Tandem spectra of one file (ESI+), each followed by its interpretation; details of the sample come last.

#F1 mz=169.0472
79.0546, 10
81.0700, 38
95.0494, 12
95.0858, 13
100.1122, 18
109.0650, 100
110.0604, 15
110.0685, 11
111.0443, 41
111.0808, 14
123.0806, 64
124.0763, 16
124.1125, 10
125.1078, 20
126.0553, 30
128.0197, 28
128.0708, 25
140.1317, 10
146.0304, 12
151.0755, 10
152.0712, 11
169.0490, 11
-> Ion formula probably C6H10NaO4+. The call may need more than this one scan. Some main peaks are unassigned, so the spectrum may be mixed. Elutes at 52 s.

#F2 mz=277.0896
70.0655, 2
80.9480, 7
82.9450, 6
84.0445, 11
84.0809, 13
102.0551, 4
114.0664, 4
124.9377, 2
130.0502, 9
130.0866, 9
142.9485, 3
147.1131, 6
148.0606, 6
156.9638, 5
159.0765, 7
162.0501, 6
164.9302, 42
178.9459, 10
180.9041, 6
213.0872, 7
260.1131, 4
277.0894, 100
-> Small ions: 159.0765 C6H11N2O3+, 148.0606 C5H10NO4+, 130.0866 C6H12NO2+, 130.0502 C5H8NO3+, 114.0664 C4H8N3O+, 102.0551 C4H8NO2+, 84.0809 C5H10N+, 84.0445 C4H6NO+, 70.0655 C4H8N+. Often a marker: 84.0809 (lysine or pipecolate immonium), 84.0445 (glutamate or glutamine fragment); isomers are possible. Elutes at 17 s.

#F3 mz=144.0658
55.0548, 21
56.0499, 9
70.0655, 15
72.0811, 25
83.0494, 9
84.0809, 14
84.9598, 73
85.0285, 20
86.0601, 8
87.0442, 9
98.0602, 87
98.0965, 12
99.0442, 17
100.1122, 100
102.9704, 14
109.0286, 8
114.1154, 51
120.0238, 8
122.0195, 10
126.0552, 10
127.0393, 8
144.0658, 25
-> C6H10NO3+; most likely C6H9NO3 as [M+H]+. No structure assigned. Elutes at 20 s.

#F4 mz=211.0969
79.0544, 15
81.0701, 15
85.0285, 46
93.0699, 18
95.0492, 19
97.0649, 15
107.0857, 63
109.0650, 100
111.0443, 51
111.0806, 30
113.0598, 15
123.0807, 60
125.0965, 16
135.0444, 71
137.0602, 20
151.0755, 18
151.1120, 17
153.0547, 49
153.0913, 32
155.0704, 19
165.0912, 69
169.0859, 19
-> C11H15O4+; most likely C11H14O4 as [M+H]+. No structure assigned. (p = 0.88). Elutes at 147 s.
Assigned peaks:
79.0544 C6H7+
81.0701 C6H9+
85.0285 C4H5O2+
93.0699 C7H9+
95.0492 C6H7O+
97.0649 C6H9O+
107.0857 C8H11+
109.0650 C7H9O+
111.0443 C6H7O2+
111.0806 C7H11O+
113.0598 C6H9O2+ (C5H6O2 lost)
125.0965 C8H13O+ (C3H2O3 lost)
135.0444 C8H7O2+ (C3H8O2 lost)
137.0602 C8H9O2+ (C3H6O2 lost)
151.0755 C9H11O2+ (C2H4O2 lost)
153.0547 C8H9O3+ (C3H6O lost)
153.0913 C9H13O2+ (C2H2O2 lost)
155.0704 C8H11O3+ (C3H4O lost)
165.0912 C10H13O2+ (CH2O2 lost)
169.0859 C9H13O3+ (C2H2O lost)

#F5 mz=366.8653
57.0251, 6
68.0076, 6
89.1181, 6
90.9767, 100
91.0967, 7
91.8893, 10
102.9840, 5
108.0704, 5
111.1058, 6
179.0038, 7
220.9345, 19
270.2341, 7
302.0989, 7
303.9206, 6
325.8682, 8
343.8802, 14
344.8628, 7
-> Reads as inorganic or metal-containing ion. (p = 0.80). Elutes at 511 s.

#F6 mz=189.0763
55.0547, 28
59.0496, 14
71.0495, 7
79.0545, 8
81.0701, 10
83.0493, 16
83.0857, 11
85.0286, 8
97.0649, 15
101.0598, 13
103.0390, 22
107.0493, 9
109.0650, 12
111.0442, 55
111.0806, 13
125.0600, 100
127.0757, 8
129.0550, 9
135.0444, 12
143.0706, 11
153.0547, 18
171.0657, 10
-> C8H13O5+; most likely C8H12O5 as [M+H]+. No structure assigned. (p = 0.77). Elutes at 54 s.
Assigned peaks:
55.0547 C4H7+
59.0496 C3H7O+
71.0495 C4H7O+
79.0545 C6H7+
81.0701 C6H9+
83.0493 C5H7O+
83.0857 C6H11+
85.0286 C4H5O2+
97.0649 C6H9O+ (C2H4O4 lost)
101.0598 C5H9O2+ (C3H4O3 lost)
103.0390 C4H7O3+ (C4H6O2 lost)
107.0493 C7H7O+ (CH6O4 lost)
109.0650 C7H9O+ (CH4O4 lost)
111.0442 C6H7O2+ (C2H6O3 lost)
111.0806 C7H11O+ (CH2O4 lost)
125.0600 C7H9O2+ (CH2O2 + H2O lost)
127.0757 C7H11O2+ (CH2O3 lost)
129.0550 C6H9O3+ (C2H4O2 lost)
135.0444 C8H7O2+ (3 H2O lost)
143.0706 C7H11O3+ (CH2O2 lost)
153.0547 C8H9O3+ (2 H2O lost)
171.0657 C8H11O4+ (H2O lost)

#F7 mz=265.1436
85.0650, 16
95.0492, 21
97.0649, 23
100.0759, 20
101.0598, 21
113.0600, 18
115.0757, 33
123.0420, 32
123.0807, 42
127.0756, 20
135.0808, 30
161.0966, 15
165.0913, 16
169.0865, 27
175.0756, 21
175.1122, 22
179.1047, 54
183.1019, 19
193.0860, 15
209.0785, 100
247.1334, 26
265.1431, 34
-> Composition C15H21O4+; not identified further. (p = 0.99). Elutes at 115 s.
Assigned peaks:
85.0650 C5H9O+
95.0492 C6H7O+
97.0649 C6H9O+
101.0598 C5H9O2+
113.0600 C6H9O2+
115.0757 C6H11O2+
127.0756 C7H11O2+
135.0808 C9H11O+
161.0966 C11H13O+
165.0913 C10H13O2+
169.0865 C9H13O3+ (C6H8O lost)
175.0756 C11H11O2+ (C4H10O2 lost)
175.1122 C12H15O+ (C3H6O3 lost)
183.1019 C10H15O3+ (C5H6O lost)
193.0860 C11H13O3+ (C4H8O lost)
247.1334 C15H19O3+ (H2O lost)
265.1431 C15H21O4+ (precursor)

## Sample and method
Source: Mus musculus
MS platform: Q Exactive
This injection: treatment: mono-colonized with Ruminococcus gnavus; material: feces
Title: Mono-Colonized GF Reporter Mice
